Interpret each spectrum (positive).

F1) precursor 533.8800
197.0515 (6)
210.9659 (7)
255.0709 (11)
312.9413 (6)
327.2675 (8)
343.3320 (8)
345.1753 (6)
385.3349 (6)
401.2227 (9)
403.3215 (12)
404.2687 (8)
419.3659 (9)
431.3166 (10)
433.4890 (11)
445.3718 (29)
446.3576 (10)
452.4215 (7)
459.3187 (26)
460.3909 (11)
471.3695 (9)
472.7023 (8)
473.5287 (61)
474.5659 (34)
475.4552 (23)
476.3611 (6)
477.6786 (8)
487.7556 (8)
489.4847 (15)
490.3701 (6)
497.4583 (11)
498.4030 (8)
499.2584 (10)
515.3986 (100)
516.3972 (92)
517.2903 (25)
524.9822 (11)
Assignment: Likely inorganic or metal-containing ion. This scan alone may not settle the call. Observed at 5373 s.

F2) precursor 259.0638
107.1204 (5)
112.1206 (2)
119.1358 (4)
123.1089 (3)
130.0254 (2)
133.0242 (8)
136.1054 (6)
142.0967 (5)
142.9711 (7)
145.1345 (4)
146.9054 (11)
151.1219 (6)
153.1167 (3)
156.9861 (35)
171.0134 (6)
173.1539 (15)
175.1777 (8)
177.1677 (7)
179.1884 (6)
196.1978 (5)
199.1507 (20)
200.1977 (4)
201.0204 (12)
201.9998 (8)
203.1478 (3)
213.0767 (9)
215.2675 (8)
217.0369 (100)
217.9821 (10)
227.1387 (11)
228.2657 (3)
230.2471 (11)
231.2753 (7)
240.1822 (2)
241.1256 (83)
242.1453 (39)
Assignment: Not annotated. Observed at 5376 s.

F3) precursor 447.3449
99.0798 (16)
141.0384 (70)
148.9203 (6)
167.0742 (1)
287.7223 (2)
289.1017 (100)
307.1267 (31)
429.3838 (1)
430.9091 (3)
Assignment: Ion formula probably C28H47O4+. Much of the strong signal is not assigned to this ion. Observed at 5391 s.

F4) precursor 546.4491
209.2214 (2)
255.1342 (1)
289.1343 (2)
299.2631 (1)
341.3603 (2)
352.1952 (2)
400.3132 (1)
401.2426 (1)
403.3626 (2)
405.2904 (2)
410.1606 (2)
433.3625 (2)
446.3376 (3)
447.3604 (100) (C32H47O+ loss of C2H13NO3)
448.7053 (2)
458.3425 (3)
459.2188 (1)
461.2564 (4)
464.2603 (1)
472.3551 (3)
473.2903 (1)
474.5158 (1)
483.3767 (2)
484.5604 (2)
486.4746 (8)
487.5304 (5)
488.4079 (5) (C31H54NO3+ loss of C3H6O)
489.3982 (3)
500.8252 (3)
502.4790 (2)
510.4573 (1)
511.4632 (4)
528.3775 (23)
529.3986 (39)
537.2563 (2)
538.0544 (1)
Assignment: Ion formula probably C34H60NO4+. Observed at 5362 s.

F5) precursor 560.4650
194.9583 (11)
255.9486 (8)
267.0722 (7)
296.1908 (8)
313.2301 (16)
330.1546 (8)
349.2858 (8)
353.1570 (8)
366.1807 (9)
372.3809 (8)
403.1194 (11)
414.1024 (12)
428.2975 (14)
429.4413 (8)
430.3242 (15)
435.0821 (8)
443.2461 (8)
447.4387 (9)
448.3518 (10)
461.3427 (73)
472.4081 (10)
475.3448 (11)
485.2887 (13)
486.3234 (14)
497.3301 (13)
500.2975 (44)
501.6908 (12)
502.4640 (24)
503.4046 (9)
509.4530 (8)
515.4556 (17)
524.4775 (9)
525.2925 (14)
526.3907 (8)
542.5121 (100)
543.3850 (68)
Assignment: Ion formula probably C35H62NO4+. This scan alone may not settle the call. Much of the strong signal is not assigned to this ion. Observed at 5358 s.

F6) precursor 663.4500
217.0171 (3)
312.9215 (1)
427.0614 (4)
439.2014 (14) (C26H32O4P+)
469.3263 (2)
495.2639 (100) (C30H40O4P+)
551.3262 (64) (C34H48O4P+)
607.3889 (15) (C38H56O4P+ loss of C4H8)
663.4565 (2) (precursor)
Assignment: Likely Tris(2,4-di-tert-butylphenyl)phosphate, CC(C)(C)c1ccc(OP(=O)(Oc2ccc(C(C)(C)C)cc2C(C)(C)C)Oc2ccc(C(C)(C)C)cc2C(C)(C)C)c(C(C)(C)C)c1 (C42H63O4P, [M+H]+). Class: Organic phosphoric acids and derivatives. Observed at 5392 s.
Structure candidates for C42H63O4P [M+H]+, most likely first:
Tris(2,4-di-tert-butylphenyl)phosphate, CC(C)(C)c1ccc(OP(=O)(Oc2ccc(C(C)(C)C)cc2C(C)(C)C)Oc2ccc(C(C)(C)C)cc2C(C)(C)C)c(C(C)(C)C)c1 0.80
tris(3,5-ditert-butylphenyl) phosphate, CC(C)(C)c1cc(OP(=O)(Oc2cc(C(C)(C)C)cc(C(C)(C)C)c2)Oc2cc(C(C)(C)C)cc(C(C)(C)C)c2)cc(C(C)(C)C)c1 0.04
not listed 0.16

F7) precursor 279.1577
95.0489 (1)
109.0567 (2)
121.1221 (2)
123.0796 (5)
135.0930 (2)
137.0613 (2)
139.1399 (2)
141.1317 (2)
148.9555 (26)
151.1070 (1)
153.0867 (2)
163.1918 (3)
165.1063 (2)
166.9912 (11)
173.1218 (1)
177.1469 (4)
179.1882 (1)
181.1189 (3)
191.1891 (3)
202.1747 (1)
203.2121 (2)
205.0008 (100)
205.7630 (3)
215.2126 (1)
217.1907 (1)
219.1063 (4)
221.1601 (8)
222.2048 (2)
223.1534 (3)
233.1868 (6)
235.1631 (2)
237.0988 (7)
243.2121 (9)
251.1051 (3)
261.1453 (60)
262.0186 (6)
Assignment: Ion formula probably C16H23O4+. Much of the strong signal is not assigned to this ion. Observed at 5335 s.

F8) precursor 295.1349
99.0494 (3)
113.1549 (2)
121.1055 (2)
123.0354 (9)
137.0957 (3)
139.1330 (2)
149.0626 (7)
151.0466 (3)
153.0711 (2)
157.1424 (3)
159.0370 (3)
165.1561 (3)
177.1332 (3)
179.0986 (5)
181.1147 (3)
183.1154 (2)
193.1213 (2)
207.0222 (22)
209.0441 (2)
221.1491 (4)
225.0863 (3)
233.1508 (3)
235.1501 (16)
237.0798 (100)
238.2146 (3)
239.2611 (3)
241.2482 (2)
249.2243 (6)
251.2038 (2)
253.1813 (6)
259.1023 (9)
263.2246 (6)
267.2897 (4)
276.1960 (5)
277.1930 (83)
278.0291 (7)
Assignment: Likely siloxane background ion. This scan alone may not settle the call. Observed at 5386 s.

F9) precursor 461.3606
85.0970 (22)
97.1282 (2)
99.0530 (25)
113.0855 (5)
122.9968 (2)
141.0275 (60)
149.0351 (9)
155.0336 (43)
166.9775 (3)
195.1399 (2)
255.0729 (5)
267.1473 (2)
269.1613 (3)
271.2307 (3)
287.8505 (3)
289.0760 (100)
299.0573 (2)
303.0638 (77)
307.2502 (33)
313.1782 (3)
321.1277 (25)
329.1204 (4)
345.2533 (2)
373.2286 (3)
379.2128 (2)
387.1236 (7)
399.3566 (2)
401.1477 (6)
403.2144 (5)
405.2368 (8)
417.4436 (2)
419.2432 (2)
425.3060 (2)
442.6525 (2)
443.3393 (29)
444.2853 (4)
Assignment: Ion formula probably C29H49O4+. This scan alone may not settle the call. Much of the strong signal is not assigned to this ion. Observed at 5363 s.

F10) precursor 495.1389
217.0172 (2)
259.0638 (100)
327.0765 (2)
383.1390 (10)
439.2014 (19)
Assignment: Ranked ion formulas (unconfirmed): C23H28O10P+ (score 0.13, explains 78%). Observed at 5355 s.

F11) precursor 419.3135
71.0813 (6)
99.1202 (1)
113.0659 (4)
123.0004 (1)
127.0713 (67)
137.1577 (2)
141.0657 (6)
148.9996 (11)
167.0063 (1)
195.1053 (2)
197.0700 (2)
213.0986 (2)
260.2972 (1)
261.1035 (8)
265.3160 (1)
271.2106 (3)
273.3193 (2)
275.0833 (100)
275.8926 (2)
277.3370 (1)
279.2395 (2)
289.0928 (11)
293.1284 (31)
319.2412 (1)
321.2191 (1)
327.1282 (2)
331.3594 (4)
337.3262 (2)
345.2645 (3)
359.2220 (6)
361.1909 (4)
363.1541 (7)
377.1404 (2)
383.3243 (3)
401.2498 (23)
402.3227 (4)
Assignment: Composition C26H43O4+; not identified further. This scan alone may not settle the call. Much of the strong signal is not assigned to this ion. Observed at 5387 s.

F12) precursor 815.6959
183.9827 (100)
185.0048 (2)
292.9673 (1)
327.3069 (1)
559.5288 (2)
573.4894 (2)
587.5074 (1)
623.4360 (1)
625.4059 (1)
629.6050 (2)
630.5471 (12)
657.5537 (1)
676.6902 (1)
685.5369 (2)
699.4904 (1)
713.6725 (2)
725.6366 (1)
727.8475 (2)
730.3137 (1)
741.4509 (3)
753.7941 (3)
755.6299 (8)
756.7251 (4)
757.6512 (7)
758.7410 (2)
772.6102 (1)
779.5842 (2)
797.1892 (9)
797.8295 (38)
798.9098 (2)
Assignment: Ion formula probably C47H96N2O6P+. This scan alone may not settle the call. Much of the strong signal is not assigned to this ion. Observed at 5394 s.

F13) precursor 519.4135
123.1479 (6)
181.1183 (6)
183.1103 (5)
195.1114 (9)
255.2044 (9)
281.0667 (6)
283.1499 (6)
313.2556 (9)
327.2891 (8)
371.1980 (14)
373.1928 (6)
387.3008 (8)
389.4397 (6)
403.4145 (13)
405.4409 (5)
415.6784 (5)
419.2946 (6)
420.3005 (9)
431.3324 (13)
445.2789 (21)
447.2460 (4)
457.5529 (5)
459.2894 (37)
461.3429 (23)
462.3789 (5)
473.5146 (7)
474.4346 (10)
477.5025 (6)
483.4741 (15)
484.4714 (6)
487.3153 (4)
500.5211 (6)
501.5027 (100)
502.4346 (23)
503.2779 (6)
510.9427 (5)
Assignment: Ion formula probably C31H55N2O4+. This scan alone may not settle the call. Much of the strong signal is not assigned to this ion. Observed at 5346 s.

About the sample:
Source: Mus musculus
MS platform: LTQ Orbitrap Velos
Method: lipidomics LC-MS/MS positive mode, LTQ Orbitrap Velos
Material: lung
Time: 4 days
Dataset: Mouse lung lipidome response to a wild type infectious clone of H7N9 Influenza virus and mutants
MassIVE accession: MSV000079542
